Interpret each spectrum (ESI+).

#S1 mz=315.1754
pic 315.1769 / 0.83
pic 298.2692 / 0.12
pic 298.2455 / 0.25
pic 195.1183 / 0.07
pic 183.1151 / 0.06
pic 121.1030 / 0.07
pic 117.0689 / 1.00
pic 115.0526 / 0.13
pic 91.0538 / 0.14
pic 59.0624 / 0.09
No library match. Formula: undetermined. By mass alone: 91.0538 C7H7+. Elutes at 91 s.

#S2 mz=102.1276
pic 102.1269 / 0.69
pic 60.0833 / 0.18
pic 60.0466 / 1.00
Tentative composition C6H16N+. Elutes at 83 s.

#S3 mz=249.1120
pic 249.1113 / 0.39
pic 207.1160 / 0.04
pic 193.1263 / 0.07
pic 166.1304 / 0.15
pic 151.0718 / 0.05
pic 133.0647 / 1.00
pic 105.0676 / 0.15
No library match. Formula candidates: C14H17O4+ (30% of fragment height). Elutes at 81 s.

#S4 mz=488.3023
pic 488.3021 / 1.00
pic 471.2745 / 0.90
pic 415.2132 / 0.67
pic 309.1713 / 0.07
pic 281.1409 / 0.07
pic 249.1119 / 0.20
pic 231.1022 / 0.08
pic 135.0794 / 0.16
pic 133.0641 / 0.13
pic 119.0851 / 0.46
Tentative composition C28H42NO6+. This scan alone may not settle the call. Elutes at 77 s.

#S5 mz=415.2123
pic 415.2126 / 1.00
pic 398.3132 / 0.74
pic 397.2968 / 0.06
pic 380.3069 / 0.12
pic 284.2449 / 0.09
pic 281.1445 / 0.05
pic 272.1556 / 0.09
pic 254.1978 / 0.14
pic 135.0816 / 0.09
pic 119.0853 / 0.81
Tentative composition C24H31O6+. Elutes at 87 s.

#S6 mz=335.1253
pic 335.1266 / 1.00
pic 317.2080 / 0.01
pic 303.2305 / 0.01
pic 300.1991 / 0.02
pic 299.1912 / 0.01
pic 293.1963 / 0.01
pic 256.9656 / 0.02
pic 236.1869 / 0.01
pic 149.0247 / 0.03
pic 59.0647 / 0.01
Ion formula C19H20NaO4+; adduct and structure open. This ion alone may not settle the call. Elutes at 84 s.

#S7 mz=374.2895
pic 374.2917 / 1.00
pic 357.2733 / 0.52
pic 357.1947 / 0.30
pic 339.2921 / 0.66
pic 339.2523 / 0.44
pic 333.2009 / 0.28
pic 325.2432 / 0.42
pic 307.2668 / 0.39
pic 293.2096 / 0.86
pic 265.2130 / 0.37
Tentative composition C20H40NO5+. This scan alone may not settle the call. Some main peaks are unassigned, so the spectrum may be mixed. Elutes at 89 s.

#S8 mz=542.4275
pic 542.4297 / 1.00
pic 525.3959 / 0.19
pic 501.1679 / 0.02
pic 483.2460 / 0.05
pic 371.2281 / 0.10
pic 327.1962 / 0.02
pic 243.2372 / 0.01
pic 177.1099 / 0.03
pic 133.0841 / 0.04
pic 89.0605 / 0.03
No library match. Formula: undetermined. By mass alone: 89.0605 C4H9O2+. Often a marker: 89.0605 (polyethylene glycol unit); isomers are possible. Elutes at 83 s.

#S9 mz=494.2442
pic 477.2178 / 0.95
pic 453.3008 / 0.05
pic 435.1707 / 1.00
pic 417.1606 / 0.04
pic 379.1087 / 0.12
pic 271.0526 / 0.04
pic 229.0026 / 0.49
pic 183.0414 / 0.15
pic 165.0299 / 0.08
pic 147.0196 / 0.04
Tentative composition C22H42NO7P2+. This ion alone may not settle the call. Elutes at 97 s.

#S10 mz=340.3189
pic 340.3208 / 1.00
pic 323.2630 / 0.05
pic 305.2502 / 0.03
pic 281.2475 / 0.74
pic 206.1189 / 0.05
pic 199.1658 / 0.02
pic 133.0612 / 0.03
Tentative composition C21H42NO2+. This scan alone may not settle the call. Elutes at 76 s.

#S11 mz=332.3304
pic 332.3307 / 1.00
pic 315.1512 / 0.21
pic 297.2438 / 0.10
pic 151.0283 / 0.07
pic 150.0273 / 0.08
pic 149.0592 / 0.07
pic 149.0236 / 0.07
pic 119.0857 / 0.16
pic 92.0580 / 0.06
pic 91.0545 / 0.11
Tentative composition C23H42N+. Elutes at 64 s.

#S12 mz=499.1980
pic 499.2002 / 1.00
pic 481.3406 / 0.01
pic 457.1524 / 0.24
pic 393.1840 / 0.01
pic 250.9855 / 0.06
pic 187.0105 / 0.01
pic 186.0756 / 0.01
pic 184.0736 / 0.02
Tentative composition C22H38NaO7P2+. This ion alone may not settle the call. Elutes at 95 s.

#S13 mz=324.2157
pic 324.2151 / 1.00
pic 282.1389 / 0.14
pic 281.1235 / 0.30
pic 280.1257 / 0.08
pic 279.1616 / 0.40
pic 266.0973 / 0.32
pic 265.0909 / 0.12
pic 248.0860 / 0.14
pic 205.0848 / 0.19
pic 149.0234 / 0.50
Likely calcium adduct ion: CaC12H34N3O4+. Elutes at 79 s.

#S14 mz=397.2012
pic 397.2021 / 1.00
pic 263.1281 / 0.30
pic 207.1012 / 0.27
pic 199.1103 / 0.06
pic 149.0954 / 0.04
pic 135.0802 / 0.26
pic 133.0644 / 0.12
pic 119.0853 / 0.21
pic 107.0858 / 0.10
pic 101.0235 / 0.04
Tentative composition C24H29O5+. Elutes at 69 s.
Structure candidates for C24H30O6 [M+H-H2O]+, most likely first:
- Dimethyldibenzylidene sorbitol, Cc1ccc(C2OC3COC(c4ccc(C)c(C)c4)OC3C(C(O)CO)O2)cc1C (0.10)
- Cc1cc(C)cc(C2OC3COC(c4cc(C)cc(C)c4)OC3C(C(O)CO)O2)c1 (0.03)
- other (0.87)

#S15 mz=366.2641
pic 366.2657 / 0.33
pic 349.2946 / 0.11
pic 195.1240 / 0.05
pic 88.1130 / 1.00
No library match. Formula candidates: C21H36NO4+ (47% of fragment height). By mass alone: 88.1130 C5H14N+. Elutes at 87 s.

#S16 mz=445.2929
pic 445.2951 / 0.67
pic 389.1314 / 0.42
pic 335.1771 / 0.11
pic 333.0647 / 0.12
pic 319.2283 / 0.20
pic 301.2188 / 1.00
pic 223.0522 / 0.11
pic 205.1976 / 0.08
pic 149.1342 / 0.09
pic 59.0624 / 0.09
Tentative composition C27H41O5+. This spectrum alone may not be enough to confirm it. Elutes at 97 s.

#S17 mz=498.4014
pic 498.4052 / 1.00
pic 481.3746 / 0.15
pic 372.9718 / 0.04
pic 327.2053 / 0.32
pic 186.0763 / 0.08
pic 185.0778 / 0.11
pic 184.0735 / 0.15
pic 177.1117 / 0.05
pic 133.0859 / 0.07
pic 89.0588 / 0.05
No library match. Formula: undetermined. Mass differences fit NH3 to 481.3746. By mass alone: 89.0588 C4H9O2+. Elutes at 80 s.

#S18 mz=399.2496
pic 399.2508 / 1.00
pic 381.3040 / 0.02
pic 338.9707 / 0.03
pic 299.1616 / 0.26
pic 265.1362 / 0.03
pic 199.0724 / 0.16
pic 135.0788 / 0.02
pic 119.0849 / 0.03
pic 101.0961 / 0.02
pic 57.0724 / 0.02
[M+H]+ of C18H39O7P; best candidate, uncertain: Tri(butoxyethyl)phosphate, CCCCOCCOP(=O)(OCCOCCCC)OCCOCCCC. Class: Organic phosphoric acids and derivatives. Elutes at 69 s.
Structure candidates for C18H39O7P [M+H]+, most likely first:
- Tri(butoxyethyl)phosphate, CCCCOCCOP(=O)(OCCOCCCC)OCCOCCCC (0.74)
- tris[1-(2-methylpropoxy)ethyl] phosphate, CC(C)COC(C)OP(=O)(OC(C)OCC(C)C)OC(C)OCC(C)C (0.04)
- other (0.22)

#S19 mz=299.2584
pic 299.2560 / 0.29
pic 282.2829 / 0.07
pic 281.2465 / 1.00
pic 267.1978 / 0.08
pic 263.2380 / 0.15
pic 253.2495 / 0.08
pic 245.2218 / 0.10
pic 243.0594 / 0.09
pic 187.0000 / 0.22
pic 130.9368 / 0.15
Ion C18H35O3+, likely [M+H]+ of C18H34O3; structure open. This scan alone may not settle the call. Elutes at 61 s.
Structure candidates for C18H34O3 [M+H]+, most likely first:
- FA 18:1+1O, CCCCCCCCC1OC1CCCCCCCC(=O)O (0.25)
- 4-Oxooctadecanoic acid, CCCCCCCCCCCCCCC(=O)CCC(=O)O (0.05)
- 12-Oxooctadecanoic acid, CCCCCCC(=O)CCCCCCCCCCC(=O)O (0.03)
- 10-Oxooctadecanoic acid, CCCCCCCCC(=O)CCCCCCCCC(=O)O (0.03)
- other (0.64)

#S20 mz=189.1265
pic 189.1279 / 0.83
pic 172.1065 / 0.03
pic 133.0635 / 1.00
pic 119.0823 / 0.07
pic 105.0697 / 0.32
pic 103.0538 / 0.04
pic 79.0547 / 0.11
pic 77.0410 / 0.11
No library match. Formula: undetermined. Mass differences fit C4H8 to 133.0635. By mass alone: 105.0697 C8H9+, 79.0547 C6H7+. Elutes at 94 s.

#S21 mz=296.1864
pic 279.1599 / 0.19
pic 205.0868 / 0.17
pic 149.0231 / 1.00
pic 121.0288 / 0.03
Likely Dibutyl phthalate, CCCCOC(=O)c1ccccc1C(=O)OCCCC or a close isomer (C16H22O4, [M+NH4]+). Elutes at 91 s.
Structure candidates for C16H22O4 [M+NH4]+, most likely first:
- Dibutyl phthalate, CCCCOC(=O)c1ccccc1C(=O)OCCCC (0.45)
- Diisobutyl phthalate, CC(C)COC(=O)c1ccccc1C(=O)OCC(C)C (0.03)
- other (0.52)

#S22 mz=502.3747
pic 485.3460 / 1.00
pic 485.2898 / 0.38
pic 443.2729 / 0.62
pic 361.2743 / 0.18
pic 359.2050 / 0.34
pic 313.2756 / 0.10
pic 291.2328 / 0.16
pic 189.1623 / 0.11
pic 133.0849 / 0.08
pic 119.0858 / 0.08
Tentative composition C27H52NO7+. Elutes at 90 s.

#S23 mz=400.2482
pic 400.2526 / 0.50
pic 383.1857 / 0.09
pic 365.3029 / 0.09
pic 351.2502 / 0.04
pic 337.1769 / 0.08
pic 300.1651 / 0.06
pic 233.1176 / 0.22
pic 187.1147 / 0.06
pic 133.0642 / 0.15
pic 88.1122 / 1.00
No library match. Formula candidates: C24H34NO4+ (48% of fragment height). By mass alone: 88.1122 C5H14N+. Elutes at 62 s.

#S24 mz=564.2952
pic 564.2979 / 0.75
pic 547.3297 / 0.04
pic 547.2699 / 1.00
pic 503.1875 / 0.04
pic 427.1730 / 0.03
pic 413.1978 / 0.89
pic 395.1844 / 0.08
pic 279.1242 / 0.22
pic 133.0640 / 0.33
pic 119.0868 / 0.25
Ion C33H42NO7+, likely [M+NH4]+ of C33H38O7; structure open. Elutes at 80 s.

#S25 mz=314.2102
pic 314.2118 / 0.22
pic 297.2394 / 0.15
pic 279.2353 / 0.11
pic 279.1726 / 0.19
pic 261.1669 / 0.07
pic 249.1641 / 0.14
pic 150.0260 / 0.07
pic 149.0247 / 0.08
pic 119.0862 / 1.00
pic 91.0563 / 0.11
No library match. Formula candidates: C20H28NO2+ (31% of fragment height). Mass differences fit H2O + NH3 to 279.1726. By mass alone: 119.0862 C9H11+. Elutes at 79 s.

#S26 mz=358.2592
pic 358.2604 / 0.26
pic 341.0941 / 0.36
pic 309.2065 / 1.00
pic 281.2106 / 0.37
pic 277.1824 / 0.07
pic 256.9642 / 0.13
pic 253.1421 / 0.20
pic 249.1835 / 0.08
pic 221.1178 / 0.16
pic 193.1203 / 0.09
Tentative composition C19H36NO5+. Elutes at 81 s.

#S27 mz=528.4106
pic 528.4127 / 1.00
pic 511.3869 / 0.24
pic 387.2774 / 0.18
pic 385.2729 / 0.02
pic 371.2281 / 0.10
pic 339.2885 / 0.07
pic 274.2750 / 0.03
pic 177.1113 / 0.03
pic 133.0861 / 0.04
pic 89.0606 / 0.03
Tentatively CCCCCCCCCCOCCOCCOCCOCCOCCOCCOCCOCCO or a related isomer (C26H54O9, [M+NH4]+). Class: Organooxygen compounds. Elutes at 68 s.
Structure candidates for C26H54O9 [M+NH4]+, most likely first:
- CCCCCCCCCCOCCOCCOCCOCCOCCOCCOCCOCCO (0.58)
- CC(C)CCCCCCCOCCOCCOCCOCCOCCOCCOCCOCCO (0.04)
- other (0.38)

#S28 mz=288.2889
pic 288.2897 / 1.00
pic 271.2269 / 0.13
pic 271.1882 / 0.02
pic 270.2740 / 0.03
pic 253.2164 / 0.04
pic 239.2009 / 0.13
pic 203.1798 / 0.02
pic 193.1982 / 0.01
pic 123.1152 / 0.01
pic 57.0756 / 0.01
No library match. Formula: undetermined. Elutes at 81 s.

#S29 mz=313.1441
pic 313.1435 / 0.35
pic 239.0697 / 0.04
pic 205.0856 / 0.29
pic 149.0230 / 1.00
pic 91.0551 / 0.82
Likely Benzyl butyl phthalate, CCCCOC(=O)c1ccccc1C(=O)OCc1ccccc1 or a close isomer (C19H20O4, [M+H]+). Class: Benzene and substituted derivatives. Elutes at 62 s.
Structure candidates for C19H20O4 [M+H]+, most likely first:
- Benzyl butyl phthalate, CCCCOC(=O)c1ccccc1C(=O)OCc1ccccc1 (0.45)
- other (0.55)

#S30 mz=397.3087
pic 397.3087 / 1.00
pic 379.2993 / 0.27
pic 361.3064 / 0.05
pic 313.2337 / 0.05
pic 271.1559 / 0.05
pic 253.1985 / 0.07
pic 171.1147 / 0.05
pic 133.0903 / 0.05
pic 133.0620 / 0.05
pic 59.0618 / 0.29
Tentative composition C27H41O2+. This scan alone may not settle the call. Elutes at 92 s.

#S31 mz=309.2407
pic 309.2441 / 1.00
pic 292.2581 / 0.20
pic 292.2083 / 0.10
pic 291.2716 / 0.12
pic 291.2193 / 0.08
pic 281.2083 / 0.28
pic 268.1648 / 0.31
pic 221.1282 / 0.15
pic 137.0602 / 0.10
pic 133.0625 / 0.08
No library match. Formula: undetermined. Mass differences fit C2H4 to 281.2083. Elutes at 89 s.

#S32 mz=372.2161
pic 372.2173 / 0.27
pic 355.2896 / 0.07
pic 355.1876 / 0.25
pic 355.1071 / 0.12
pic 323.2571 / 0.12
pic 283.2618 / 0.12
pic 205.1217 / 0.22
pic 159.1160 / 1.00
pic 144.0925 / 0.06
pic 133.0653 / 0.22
Tentative composition C22H30NO4+. This scan alone may not settle the call. Elutes at 92 s.

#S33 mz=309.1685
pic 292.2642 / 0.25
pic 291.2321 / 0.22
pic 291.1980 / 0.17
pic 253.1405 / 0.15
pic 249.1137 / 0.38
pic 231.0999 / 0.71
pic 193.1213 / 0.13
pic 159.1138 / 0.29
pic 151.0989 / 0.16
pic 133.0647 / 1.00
Tentative composition C17H25O5+. This scan alone may not settle the call. Elutes at 79 s.

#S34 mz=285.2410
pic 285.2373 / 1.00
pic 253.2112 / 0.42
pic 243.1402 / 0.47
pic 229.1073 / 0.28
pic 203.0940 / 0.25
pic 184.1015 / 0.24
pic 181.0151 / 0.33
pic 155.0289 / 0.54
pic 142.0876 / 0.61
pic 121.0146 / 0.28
Tentative composition C17H33O3+. This scan alone may not settle the call. Elutes at 96 s.

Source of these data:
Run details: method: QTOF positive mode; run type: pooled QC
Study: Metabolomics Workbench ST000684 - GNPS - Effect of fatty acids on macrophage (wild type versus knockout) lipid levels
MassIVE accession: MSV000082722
